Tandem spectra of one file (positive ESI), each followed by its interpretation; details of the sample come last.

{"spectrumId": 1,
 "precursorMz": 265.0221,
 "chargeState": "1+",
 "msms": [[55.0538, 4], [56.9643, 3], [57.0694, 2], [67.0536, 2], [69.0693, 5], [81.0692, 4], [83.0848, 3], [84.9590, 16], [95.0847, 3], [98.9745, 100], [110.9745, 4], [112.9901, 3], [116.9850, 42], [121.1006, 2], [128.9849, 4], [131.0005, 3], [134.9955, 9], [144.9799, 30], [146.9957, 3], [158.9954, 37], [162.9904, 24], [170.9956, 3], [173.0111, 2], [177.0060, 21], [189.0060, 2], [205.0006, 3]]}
Likely calcium adduct ion: CaC7H13O8+. Estimated probability 0.92. It comes off at 2.0 min.

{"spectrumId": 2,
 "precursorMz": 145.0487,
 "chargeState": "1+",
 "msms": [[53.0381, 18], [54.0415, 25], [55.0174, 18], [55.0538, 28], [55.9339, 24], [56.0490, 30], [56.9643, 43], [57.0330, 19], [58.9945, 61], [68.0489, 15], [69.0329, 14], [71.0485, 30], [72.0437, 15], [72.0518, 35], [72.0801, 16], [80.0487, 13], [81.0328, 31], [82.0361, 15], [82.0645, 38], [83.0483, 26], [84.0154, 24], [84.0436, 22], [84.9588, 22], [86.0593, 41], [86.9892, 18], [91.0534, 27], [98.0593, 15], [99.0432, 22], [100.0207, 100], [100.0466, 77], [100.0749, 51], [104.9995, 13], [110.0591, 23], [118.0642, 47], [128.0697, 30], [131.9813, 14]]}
Ion formula C6H9O4+; adduct and structure open. Much of the strong signal is not assigned to this ion. It comes off at 2.0 min.

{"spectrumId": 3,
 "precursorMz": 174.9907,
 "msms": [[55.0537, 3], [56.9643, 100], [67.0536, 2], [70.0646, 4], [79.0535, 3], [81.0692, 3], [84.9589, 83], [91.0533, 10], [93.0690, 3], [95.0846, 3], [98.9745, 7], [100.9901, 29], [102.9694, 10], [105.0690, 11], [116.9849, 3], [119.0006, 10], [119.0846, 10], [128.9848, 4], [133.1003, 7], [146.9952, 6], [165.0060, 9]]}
Likely calcium adduct ion: CaC4H7O5+. A better scan would help confirm this. Estimated probability 0.91. It comes off at 2.0 min.

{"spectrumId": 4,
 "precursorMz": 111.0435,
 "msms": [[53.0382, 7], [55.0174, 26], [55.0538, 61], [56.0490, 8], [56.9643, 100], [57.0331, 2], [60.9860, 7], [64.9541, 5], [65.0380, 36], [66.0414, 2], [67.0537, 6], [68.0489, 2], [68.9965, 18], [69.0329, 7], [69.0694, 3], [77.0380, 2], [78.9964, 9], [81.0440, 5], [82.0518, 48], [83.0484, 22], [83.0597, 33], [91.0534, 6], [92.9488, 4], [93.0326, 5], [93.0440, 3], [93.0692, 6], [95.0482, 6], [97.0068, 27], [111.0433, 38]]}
Likely formula C6H6O2 ([M+H]+, ion C6H7O2+). It comes off at 2.0 min.

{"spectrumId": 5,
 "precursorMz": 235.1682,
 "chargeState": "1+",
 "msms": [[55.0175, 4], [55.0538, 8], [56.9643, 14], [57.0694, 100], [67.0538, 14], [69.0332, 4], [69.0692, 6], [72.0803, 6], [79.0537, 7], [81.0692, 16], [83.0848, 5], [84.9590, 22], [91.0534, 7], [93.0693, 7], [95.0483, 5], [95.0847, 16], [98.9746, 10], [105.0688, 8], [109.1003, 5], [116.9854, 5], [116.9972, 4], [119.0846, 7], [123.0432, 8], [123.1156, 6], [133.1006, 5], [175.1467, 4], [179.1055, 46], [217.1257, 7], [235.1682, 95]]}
[M+H]+ of C15H22O2; a weak lead is 3,5-Ditert-butyl-4-hydroxybenzaldehyde, CC(C)(C)c1cc(C=O)cc(C(C)(C)C)c1O or something close to it. Estimated probability 0.53. It comes off at 2.0 min.
Assigned peaks: 55.0175 C3H3O+ | 55.0538 C4H7+ | 57.0694 C4H9+ | 67.0538 C5H7+ | 69.0332 C4H5O+ | 69.0692 C5H9+ | 79.0537 C6H7+ | 81.0692 C6H9+ | 83.0848 C6H11+ | 91.0534 C7H7+ | 93.0693 C7H9+ | 95.0483 C6H7O+ | 95.0847 C7H11+ | 105.0688 C8H9+ | 109.1003 C8H13+ | 119.0846 C9H11+ | 123.0432 C7H7O2+ | 123.1156 C9H15+ | 133.1006 C10H13+ | 175.1467 C13H19+ (loss of C2H4O2) | 179.1055 C11H15O2+ (loss of C4H8) | 235.1682 precursor
Structure candidates for C15H22O2 [M+H]+, most likely first: 3,5-Ditert-butyl-4-hydroxybenzaldehyde, CC(C)(C)c1cc(C=O)cc(C(C)(C)C)c1O 0.36 | 3,5-Di-tert-butylsalicylaldehyde, CC(C)(C)c1cc(C=O)c(O)c(C(C)(C)C)c1 0.12 | not listed 0.52

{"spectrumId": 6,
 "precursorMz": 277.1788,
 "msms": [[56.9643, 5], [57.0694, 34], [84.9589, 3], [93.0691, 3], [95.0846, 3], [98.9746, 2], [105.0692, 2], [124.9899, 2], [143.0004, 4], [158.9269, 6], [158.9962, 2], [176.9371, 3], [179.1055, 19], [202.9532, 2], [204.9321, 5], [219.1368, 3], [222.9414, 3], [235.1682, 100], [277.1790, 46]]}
[M+H]+ of C17H24O3; a weak lead is (2,6-ditert-butyl-4-formylphenyl) acetate, CC(=O)Oc1c(C(C)(C)C)cc(C=O)cc1C(C)(C)C or something close to it. Estimated probability 0.50. It comes off at 2.0 min.
Assigned peaks: 57.0694 C4H9+ | 179.1055 C11H15O2+ (loss of C6H10O) | 235.1682 C15H23O2+ (loss of C2H2O) | 277.1790 precursor
Structure candidates for C17H24O3 [M+H]+, most likely first: (2,6-ditert-butyl-4-formylphenyl) acetate, CC(=O)Oc1c(C(C)(C)C)cc(C=O)cc1C(C)(C)C 0.29 | (2,4-ditert-butyl-6-formylphenyl) acetate, CC(=O)Oc1c(C=O)cc(C(C)(C)C)cc1C(C)(C)C 0.05 | (3,6-ditert-butyl-2-formylphenyl) acetate, CC(=O)Oc1c(C(C)(C)C)ccc(C(C)(C)C)c1C=O 0.03 | CC(=O)OC=C1C=C(C(C)(C)C)C(=O)C(C(C)(C)C)=C1 0.03 | not listed 0.60

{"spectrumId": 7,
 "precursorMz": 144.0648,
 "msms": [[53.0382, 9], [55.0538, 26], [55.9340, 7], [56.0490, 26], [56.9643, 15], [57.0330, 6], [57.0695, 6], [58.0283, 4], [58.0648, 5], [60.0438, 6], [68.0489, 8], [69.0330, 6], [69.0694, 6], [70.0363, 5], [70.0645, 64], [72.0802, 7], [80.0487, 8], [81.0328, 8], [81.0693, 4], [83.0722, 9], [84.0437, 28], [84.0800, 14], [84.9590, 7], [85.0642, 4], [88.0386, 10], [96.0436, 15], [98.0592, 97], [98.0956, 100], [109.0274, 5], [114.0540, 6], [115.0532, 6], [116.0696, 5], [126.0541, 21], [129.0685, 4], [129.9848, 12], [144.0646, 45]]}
Ion formula C6H10NO3+; adduct and structure open. Estimated probability 0.95. It comes off at 2.0 min.
Assigned peaks: 53.0382 C4H5+ (loss of C2H5NO3) | 55.0538 C4H7+ (loss of C2H3NO3) | 56.0490 C3H6N+ (loss of C3H4O3) | 57.0330 C3H5O+ (loss of C3H5NO2) | 57.0695 C4H9+ (loss of C2HNO3) | 58.0283 C2H4NO+ (loss of C4H6O2) | 58.0648 C3H8N+ (loss of C3H2O3) | 60.0438 C2H6NO+ (loss of C4H4O2) | 68.0489 C4H6N+ (loss of C2H4O3) | 69.0330 C4H5O+ (loss of C2H5NO2) | 69.0694 C5H9+ (loss of CHNO3) | 70.0645 C4H8N+ (loss of C2H2O3) | 72.0802 C4H10N+ (loss of C2O3) | 80.0487 C5H6N+ (loss of CH2O2 + H2O) | 81.0328 C5H5O+ (loss of CH5NO2) | 84.0437 C4H6NO+ (loss of C2H4O2) | 85.0642 C5H9O+ (loss of CHNO2) | 88.0386 C3H6NO2+ (loss of C3H4O) | 96.0436 C5H6NO+ (loss of CH4O2) | 98.0592 C5H8NO+ (loss of CH2O2) | 109.0274 C6H5O2+ (loss of H2O + NH3) | 114.0540 C5H8NO2+ (loss of CH2O) | 116.0696 C5H10NO2+ (loss of CO) | 126.0541 C6H8NO2+ (loss of H2O) | 144.0646 precursor

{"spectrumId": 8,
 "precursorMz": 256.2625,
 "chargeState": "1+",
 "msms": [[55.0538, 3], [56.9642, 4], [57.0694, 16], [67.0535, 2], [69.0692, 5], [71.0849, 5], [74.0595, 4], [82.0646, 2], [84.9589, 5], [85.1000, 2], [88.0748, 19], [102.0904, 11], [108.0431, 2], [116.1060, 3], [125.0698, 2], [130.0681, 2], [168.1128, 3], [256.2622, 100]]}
Likely Palmitamide, CCCCCCCCCCCCCCCC(N)=O or a close isomer (C16H33NO, [M+H]+). Class: Fatty Acyls. Estimated probability 0.76. It comes off at 2.0 min.
Assigned peaks: 55.0538 C4H7+ | 57.0694 C4H9+ | 67.0535 C5H7+ | 69.0692 C5H9+ | 71.0849 C5H11+ | 74.0595 C3H8NO+ | 82.0646 C5H8N+ | 85.1000 C6H13+ | 88.0748 C4H10NO+ | 102.0904 C5H12NO+ | 116.1060 C6H14NO+ | 256.2622 precursor
Structure candidates for C16H33NO [M+H]+, most likely first: Palmitamide, CCCCCCCCCCCCCCCC(N)=O 0.44 | not listed 0.56

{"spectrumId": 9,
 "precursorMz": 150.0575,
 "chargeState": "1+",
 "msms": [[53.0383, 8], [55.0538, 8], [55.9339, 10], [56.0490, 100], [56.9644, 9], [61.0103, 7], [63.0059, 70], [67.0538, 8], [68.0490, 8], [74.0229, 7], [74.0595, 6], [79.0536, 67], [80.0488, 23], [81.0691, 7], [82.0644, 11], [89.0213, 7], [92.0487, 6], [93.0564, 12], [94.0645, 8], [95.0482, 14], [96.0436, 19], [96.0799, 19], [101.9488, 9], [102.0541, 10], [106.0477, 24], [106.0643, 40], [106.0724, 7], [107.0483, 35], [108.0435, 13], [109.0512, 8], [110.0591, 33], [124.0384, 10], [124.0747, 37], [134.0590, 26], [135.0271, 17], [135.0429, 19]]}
Ion formula C5H12NO2S+; adduct and structure open. A better scan would help confirm this. Much of the strong signal is not assigned to this ion. It comes off at 2.0 min.

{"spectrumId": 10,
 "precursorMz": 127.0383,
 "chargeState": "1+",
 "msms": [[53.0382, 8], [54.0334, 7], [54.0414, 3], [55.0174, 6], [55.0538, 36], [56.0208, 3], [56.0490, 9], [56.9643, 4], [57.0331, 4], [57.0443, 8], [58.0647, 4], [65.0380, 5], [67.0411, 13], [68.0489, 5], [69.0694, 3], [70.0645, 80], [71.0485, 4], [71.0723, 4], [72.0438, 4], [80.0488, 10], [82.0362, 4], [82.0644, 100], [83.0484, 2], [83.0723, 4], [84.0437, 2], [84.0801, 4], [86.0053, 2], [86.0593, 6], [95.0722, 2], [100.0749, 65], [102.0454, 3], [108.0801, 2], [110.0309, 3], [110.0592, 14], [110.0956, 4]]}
By mass alone: 65.0380 C5H5+, 57.0443 C2H5N2+, 55.0538 C4H7+, 55.0174 C3H3O+, 54.0334 C3H4N+, 53.0382 C4H5+. No confident formula. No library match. It comes off at 2.0 min.

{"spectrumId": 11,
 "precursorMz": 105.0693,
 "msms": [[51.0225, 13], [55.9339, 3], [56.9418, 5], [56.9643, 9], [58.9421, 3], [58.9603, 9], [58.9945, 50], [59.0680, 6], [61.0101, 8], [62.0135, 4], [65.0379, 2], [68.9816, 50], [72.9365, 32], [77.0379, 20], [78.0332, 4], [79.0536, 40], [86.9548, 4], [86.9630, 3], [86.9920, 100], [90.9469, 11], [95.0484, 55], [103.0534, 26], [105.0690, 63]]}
Tentative composition C8H9+. It comes off at 2.0 min.

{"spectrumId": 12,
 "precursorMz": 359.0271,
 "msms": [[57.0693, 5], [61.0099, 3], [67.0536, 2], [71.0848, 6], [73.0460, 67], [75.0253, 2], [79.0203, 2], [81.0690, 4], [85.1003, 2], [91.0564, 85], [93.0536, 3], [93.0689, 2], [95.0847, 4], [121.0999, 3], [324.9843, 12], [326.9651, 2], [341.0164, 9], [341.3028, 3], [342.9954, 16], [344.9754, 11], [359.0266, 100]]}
By mass alone: 71.0848 C5H11+, 57.0693 C4H9+. No confident formula. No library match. It comes off at 2.0 min.

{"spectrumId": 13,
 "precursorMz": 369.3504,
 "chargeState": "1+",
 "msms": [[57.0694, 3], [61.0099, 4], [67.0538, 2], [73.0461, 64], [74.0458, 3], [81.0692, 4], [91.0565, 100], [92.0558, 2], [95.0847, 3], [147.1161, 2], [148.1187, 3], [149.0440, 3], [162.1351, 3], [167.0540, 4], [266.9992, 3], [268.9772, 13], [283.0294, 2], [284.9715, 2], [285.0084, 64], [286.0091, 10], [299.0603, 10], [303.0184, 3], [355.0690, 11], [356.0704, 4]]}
Likely siloxane background ion. Estimated probability 0.95. It comes off at 2.0 min.

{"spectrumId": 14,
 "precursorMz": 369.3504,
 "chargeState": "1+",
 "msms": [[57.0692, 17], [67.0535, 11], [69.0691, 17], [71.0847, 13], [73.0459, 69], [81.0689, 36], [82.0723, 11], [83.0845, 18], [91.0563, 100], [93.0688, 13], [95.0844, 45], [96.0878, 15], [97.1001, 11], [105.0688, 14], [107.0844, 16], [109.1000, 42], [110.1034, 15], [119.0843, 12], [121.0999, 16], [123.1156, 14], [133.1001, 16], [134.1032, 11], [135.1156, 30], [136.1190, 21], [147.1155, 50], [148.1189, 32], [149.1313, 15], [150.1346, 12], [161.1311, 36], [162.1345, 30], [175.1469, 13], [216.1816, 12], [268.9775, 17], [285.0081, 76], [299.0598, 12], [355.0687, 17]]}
Ion formula C27H45+; adduct and structure open. Class: Steroids and steroid derivatives. A better scan would help confirm this. Estimated probability 0.98. It comes off at 2.0 min.
Assigned peaks: 57.0692 C4H9+ | 67.0535 C5H7+ | 69.0691 C5H9+ | 71.0847 C5H11+ | 81.0689 C6H9+ | 83.0845 C6H11+ | 93.0688 C7H9+ | 95.0844 C7H11+ | 97.1001 C7H13+ | 105.0688 C8H9+ | 107.0844 C8H11+ | 109.1000 C8H13+ | 119.0843 C9H11+ | 121.0999 C9H13+ | 123.1156 C9H15+ | 133.1001 C10H13+ | 135.1156 C10H15+ | 147.1155 C11H15+ | 149.1313 C11H17+ | 161.1311 C12H17+ | 175.1469 C13H19+
Structure candidates, most likely first: Cholestan-3-One, CC(C)CCCC(C)C1CCC2C3CCC4CC(=O)CCC4(C)C3CCC12C as [M+H-H2O]+ 0.16 | 5-beta-cholestan-3-beta,6-beta-diol, CC(C)CCCC(C)C1CCC2C3CC(O)C4CC(O)CCC4(C)C3CCC12C as [M+H-2H2O]+ 0.06 | 5beta-cholestane-3alpha,7alpha-diol, CC(C)CCCC(C)C1CCC2C3C(O)CC4CC(O)CCC4(C)C3CCC12C as [M+H-2H2O]+ 0.06 | 5alpha-Hydroxycholesterol, CC(C)CCCC(C)C1CCC2C3CCC4(O)CC(O)CCC4(C)C3CCC12C as [M+H-2H2O]+ 0.05 | CC(C)CCCC(C)C1CCC2C3CCC4CC(O)CC(O)C4(C)C3CCC12C as [M+H-2H2O]+ 0.05 | not listed 0.62

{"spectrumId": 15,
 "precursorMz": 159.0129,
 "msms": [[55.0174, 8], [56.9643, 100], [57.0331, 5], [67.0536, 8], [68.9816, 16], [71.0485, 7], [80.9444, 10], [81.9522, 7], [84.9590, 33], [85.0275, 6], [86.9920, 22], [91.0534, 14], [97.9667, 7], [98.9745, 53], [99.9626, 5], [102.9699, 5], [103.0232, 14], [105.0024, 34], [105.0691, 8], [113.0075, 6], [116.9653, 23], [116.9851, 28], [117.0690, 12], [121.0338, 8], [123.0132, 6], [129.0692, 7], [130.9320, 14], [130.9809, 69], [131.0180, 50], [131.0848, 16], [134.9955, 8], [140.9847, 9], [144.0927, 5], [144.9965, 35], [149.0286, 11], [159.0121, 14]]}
Losses from the precursor: CO to 131.0180, C2H4 to 130.9809, C3H6 to 116.9653. No confident formula. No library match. It comes off at 2.0 min.

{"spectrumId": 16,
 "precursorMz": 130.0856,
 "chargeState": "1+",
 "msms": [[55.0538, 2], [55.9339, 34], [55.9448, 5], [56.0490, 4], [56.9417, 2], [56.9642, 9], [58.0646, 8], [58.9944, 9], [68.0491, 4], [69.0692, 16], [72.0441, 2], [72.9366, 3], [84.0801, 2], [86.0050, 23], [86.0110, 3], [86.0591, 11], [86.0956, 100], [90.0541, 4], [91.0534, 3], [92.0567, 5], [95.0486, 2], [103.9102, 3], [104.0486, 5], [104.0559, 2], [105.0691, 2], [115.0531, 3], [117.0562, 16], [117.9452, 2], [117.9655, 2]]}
Likely formula C6H11NO2 ([M+H]+, ion C6H12NO2+). Estimated probability 0.77. It comes off at 2.0 min.
Assigned peaks: 58.0646 C3H8N+ (loss of C3H4O2) | 69.0692 C5H9+ (loss of CH3NO2) | 86.0591 C4H8NO+ (loss of C2H4O) | 86.0956 C5H12N+ (loss of CO2) | 90.0541 C3H8NO2+ (loss of C3H4)

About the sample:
Source: Homo sapiens
Acquired on: Orbitrap Fusion Lumos
Material: plasma (NIST RM 8231 suite)
Method: C18 HSS T3, positive mode
Extract: cold ethanol protein precipitation
Group: suite 1 material A
Data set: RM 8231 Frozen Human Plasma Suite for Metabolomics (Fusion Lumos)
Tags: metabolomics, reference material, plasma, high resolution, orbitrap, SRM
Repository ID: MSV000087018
